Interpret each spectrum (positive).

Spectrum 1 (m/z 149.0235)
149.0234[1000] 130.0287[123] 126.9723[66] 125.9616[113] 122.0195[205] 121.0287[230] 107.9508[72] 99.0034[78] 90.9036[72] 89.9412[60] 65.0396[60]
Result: Best ion formula, uncertain: C8H5O3+. A better scan would help confirm this. Observed at 4.0 min.

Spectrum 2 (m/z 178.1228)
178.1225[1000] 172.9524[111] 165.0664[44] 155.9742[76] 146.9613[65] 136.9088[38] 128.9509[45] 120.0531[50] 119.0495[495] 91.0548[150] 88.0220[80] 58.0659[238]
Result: Composition C11H16NO+; not identified further. A better scan would help confirm this. (p = 0.98). Observed at 4.5 min.
Peak formulas, by exact mass: m/z 58.0659 C3H8N+ (loss of C8H8O); m/z 91.0548 C7H7+ (loss of C4H9NO); m/z 119.0495 C8H7O+ (loss of C3H9N); m/z 178.1225 C11H16NO+ precursor
Chance of each structure for C11H16NO [M]+: (2-formylphenyl)methyl-trimethylazanium, C[N+](C)(C)Cc1ccccc1C=O (21%); trimethyl(phenacyl)azanium, C[N+](C)(C)CC(=O)c1ccccc1 (12%); (3-formylphenyl)methyl-trimethylazanium, C[N+](C)(C)Cc1cccc(C=O)c1 (9%); (4-formylphenyl)methyl-trimethylazanium, C[N+](C)(C)Cc1ccc(C=O)cc1 (5%); not listed (53%)

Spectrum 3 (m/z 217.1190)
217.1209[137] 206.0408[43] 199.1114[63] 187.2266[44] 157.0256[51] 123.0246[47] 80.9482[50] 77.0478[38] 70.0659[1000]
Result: Best ion formula, uncertain: C9H17N2O4+. A better scan would help confirm this. (p = 0.73). Observed at 4.5 min.
Peak formulas, by exact mass: m/z 70.0659 C4H8N+ (loss of C5H9NO4); m/z 217.1209 C9H17N2O4+ precursor
Chance of each structure for C9H16N2O4 [M+H]+: prolylthreonine, CC(O)C(NC(=O)C1CCCN1)C(=O)O (45%); not listed (55%)

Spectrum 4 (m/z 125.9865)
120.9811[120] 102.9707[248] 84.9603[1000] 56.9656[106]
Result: Reads as calcium adduct ion (CaC3H4NO2+). (p = 0.65). Observed at 4.9 min.

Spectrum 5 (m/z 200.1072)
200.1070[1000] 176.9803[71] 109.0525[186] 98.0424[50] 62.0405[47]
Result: C13H14NO+; most likely C13H13NO as [M+H]+. No structure assigned. (p = 0.85). Observed at 4.9 min.
Peak formulas, by exact mass: m/z 109.0525 C6H7NO+•; m/z 200.1070 C13H14NO+ precursor
Chance of each structure for C13H13NO [M+H]+: 4-(2-phenylethyl)-1H-pyridin-2-one, O=c1cc(CCc2ccccc2)cc[nH]1 (7%); 4-(cyclohepta-1,3,6-trien-1-ylmethyl)-1H-pyridin-2-one, O=c1cc(CC2=CC=CCC=C2)cc[nH]1 (4%); 4-benzyl-3-methoxypyridine, COc1cnccc1Cc1ccccc1 (4%); not listed (85%)

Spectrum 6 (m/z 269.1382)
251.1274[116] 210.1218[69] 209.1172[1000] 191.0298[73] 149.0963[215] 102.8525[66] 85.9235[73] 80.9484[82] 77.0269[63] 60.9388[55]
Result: C14H21O5+; most likely C14H20O5 as [M+H]+. No structure assigned. A better scan would help confirm this. (p = 0.86). Observed at 4.4 min.
Peak formulas, by exact mass: m/z 149.0963 C10H13O+ (loss of C4H8O4); m/z 209.1172 C12H17O3+ (loss of C2H4O2); m/z 251.1274 C14H19O4+ (loss of H2O)
Chance of each structure for C14H20O5 [M+H]+: CCCCCc1oc(CCC(=O)O)c(C(=O)O)c1C (10%); (3-acetyloxy-5-hydroxy-1-adamantyl) acetate, CC(=O)OC12CC3CC(O)(C1)CC(OC(C)=O)(C3)C2 (5%); not listed (85%)

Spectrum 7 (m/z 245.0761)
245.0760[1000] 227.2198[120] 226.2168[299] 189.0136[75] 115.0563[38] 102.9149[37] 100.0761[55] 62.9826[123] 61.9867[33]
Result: Mass differences fit C4H8 to 189.0136. Small ions: 100.0761 C5H10NO+. Observed at 4.4 min.

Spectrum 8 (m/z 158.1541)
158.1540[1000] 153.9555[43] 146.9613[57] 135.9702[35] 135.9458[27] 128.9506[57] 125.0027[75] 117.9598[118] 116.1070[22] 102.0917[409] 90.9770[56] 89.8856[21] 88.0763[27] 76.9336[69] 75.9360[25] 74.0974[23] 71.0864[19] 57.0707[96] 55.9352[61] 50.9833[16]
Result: C9H20NO+; most likely C9H19NO as [M+H]+. No structure assigned. Observed at 4.6 min.

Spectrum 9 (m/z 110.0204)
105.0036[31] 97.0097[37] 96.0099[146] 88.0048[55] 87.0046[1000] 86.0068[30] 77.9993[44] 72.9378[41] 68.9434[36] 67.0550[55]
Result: Reads as magnesium adduct ion (MgC2H4N3O+). A better scan would help confirm this. (p = 0.90). Observed at 3.9 min.

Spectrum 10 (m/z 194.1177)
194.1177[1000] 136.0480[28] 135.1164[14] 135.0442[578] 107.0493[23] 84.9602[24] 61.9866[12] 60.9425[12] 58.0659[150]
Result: Tentatively (4-carboxyphenyl)methyl-trimethylazanium, C[N+](C)(C)Cc1ccc(C(=O)O)cc1 (C11H16NO2, [M]+). (p = 0.57). Observed at 3.9 min.
Peak formulas, by exact mass: m/z 58.0659 C3H8N+ (loss of C8H8O2); m/z 107.0493 C7H7O+ (loss of C4H9NO); m/z 135.0442 C8H7O2+ (loss of C3H9N); m/z 194.1177 C11H16NO2+ precursor
Chance of each structure for C11H16NO2 [M]+: (4-carboxyphenyl)methyl-trimethylazanium, C[N+](C)(C)Cc1ccc(C(=O)O)cc1 (57%); (3-carboxyphenyl)methyl-trimethylazanium, C[N+](C)(C)Cc1cccc(C(=O)O)c1 (6%); not listed (37%)

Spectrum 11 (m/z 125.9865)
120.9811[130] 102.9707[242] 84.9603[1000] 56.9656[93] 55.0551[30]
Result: Reads as calcium adduct ion (CaC3H4NO2+). (p = 0.65). Observed at 4.4 min.

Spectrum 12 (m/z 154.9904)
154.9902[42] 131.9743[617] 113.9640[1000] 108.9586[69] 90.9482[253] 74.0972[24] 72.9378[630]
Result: Reads as inorganic or metal-containing ion. (p = 0.80). Observed at 4.0 min.

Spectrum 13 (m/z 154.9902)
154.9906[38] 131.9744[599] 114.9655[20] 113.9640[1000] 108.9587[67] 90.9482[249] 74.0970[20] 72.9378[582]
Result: Reads as inorganic or metal-containing ion. (p = 0.80). Observed at 4.6 min.

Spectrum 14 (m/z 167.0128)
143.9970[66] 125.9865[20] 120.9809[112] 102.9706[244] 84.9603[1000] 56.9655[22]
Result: Reads as inorganic or metal-containing ion. (p = 0.80). Observed at 4.5 min.

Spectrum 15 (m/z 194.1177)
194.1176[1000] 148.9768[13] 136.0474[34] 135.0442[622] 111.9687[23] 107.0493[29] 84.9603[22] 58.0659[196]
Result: Tentatively (4-carboxyphenyl)methyl-trimethylazanium, C[N+](C)(C)Cc1ccc(C(=O)O)cc1 (C11H16NO2, [M]+). (p = 0.58). Observed at 4.4 min.
Peak formulas, by exact mass: m/z 58.0659 C3H8N+ (loss of C8H8O2); m/z 107.0493 C7H7O+ (loss of C4H9NO); m/z 135.0442 C8H7O2+ (loss of C3H9N); m/z 194.1176 C11H16NO2+ precursor
Chance of each structure for C11H16NO2 [M]+: (4-carboxyphenyl)methyl-trimethylazanium, C[N+](C)(C)Cc1ccc(C(=O)O)cc1 (58%); (3-carboxyphenyl)methyl-trimethylazanium, C[N+](C)(C)Cc1cccc(C(=O)O)c1 (6%); not listed (36%)

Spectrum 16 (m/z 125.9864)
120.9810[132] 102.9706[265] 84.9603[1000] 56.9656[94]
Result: Reads as calcium adduct ion (CaC3H4NO2+). (p = 0.65). Observed at 3.9 min.

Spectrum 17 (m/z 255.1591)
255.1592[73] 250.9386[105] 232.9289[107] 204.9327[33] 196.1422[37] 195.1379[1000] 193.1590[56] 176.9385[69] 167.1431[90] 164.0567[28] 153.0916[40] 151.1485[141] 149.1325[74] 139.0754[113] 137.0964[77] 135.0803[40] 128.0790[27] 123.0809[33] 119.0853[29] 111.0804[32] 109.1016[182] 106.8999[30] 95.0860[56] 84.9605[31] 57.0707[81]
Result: C14H23O4+; most likely C14H22O4 as [M+H]+. No structure assigned. (p = 0.89). Observed at 4.8 min.
Peak formulas, by exact mass: m/z 57.0707 C4H9+ (loss of C10H14O4); m/z 95.0860 C7H11+ (loss of C7H12O4); m/z 109.1016 C8H13+ (loss of C6H10O4); m/z 135.0803 C9H11O+ (loss of C5H12O3); m/z 137.0964 C9H13O+ (loss of C5H10O3); m/z 139.0754 C8H11O2+ (loss of C6H12O2); m/z 149.1325 C11H17+ (loss of C3H6O4); m/z 151.1485 C11H19+ (loss of C3H4O4); m/z 167.1431 C11H19O+ (loss of C3H4O3); m/z 193.1590 C13H21O+ (loss of CH2O3); m/z 195.1379 C12H19O2+ (loss of C2H4O2); m/z 255.1592 C14H23O4+ precursor

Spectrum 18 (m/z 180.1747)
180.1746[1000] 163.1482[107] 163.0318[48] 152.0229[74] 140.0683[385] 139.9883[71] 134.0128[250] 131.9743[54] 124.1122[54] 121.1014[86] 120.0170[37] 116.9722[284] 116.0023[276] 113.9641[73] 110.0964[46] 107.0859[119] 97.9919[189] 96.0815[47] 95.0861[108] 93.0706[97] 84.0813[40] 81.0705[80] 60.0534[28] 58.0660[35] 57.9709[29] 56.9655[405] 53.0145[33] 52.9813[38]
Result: Composition C12H22N+; not identified further. A better scan would help confirm this. Some main peaks are unassigned, so the spectrum may be mixed. Observed at 4.3 min.

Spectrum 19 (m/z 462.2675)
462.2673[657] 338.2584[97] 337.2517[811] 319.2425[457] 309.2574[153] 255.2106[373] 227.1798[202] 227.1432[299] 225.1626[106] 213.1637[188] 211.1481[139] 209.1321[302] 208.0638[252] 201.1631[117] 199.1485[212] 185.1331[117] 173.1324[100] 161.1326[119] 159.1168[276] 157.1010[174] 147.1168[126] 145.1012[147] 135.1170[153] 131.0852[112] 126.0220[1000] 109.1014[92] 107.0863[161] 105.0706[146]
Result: Best ion formula, uncertain: C26H40NO4S+. (p = 0.64). Observed at 4.1 min.
Peak formulas, by exact mass: m/z 105.0706 C8H9+; m/z 107.0863 C8H11+; m/z 109.1014 C8H13+; m/z 126.0220 C2H8NO3S+; m/z 131.0852 C10H11+; m/z 135.1170 C10H15+; m/z 145.1012 C11H13+; m/z 147.1168 C11H15+; m/z 157.1010 C12H13+; m/z 159.1168 C12H15+; m/z 161.1326 C12H17+; m/z 173.1324 C13H17+; m/z 185.1331 C14H17+; m/z 199.1485 C15H19+; m/z 208.0638 C7H14NO4S+; m/z 209.1321 C16H17+; m/z 211.1481 C16H19+; m/z 213.1637 C16H21+; m/z 227.1432 C16H19O+; m/z 227.1798 C17H23+; m/z 255.2106 C19H27+; m/z 309.2574 C23H33+ (loss of C3H7NO4S); m/z 319.2425 C24H31+ (loss of C2H9NO4S); m/z 462.2673 C26H40NO4S+ precursor

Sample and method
Sample origin: Rattus norvegicus
MS platform: Q Exactive
Treatment: control diet
Material: blood plasma
Extract: methanol-water methanol-water (4:1)
Method: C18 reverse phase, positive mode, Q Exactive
Sleep: sleep deprivation
Strain: Sprague Dawley
Time: time point 4
Latitude and longitude as deposited: 42.06 N, 87.67 W
Title: ONR Primary - Stool and Plasma
MassIVE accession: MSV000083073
